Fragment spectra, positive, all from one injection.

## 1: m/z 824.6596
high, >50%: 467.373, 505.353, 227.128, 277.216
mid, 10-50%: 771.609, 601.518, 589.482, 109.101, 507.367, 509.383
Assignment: Ion formula probably C48H90NO9+. Eluted at 370 s. Collision energy 35.
Peaks:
- 109.101 = C8H13+
- 227.128 = C12H19O4+
- 277.216 = C18H29O2+
- 467.373 = C28H51O5+
- 507.367 = C30H51O6+
- 509.383 = C30H53O6+
- 589.482 = C37H65O5+
- 601.518 = C39H69O4+
- 771.609 = C48H83O7+ loss of 2 H2O + NH3

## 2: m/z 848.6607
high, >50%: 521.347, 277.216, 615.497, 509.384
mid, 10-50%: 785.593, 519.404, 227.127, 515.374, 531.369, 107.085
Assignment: Ion formula probably C50H90NO9+. Eluted at 370 s. Collision energy 35.
Peaks:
- 107.085 = C8H11+
- 227.127 = C12H19O4+
- 277.216 = C18H29O2+
- 509.384 = C30H53O6+
- 515.374 = C32H51O5+
- 519.404 = C32H55O5+
- 521.347 = C30H49O7+
- 615.497 = C39H67O5+
- 785.593 = C48H81O8+ loss of C2H9NO

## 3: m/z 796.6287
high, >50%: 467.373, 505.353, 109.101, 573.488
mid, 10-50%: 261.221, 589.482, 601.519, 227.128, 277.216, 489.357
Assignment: Ion formula probably C46H86NO9+. Eluted at 370 s. Collision energy 35.
Peaks:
- 109.101 = C8H13+
- 227.128 = C12H19O4+
- 261.221 = C18H29O+
- 277.216 = C18H29O2+
- 467.373 = C28H51O5+
- 573.488 = C37H65O4+
- 589.482 = C37H65O5+
- 601.519 = C39H69O4+ loss of C7H17NO5

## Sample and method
Sample origin: Homo sapiens
Acquired on: Obitrap ID-X Tribrid
This injection: decomposition stage: Fresh; material: tibial bone; time: 2-10 days (fresh, pre-placement); method: reversed-phase C18, positive ESI, lipidomics; clinical group: deceased body donor
Study: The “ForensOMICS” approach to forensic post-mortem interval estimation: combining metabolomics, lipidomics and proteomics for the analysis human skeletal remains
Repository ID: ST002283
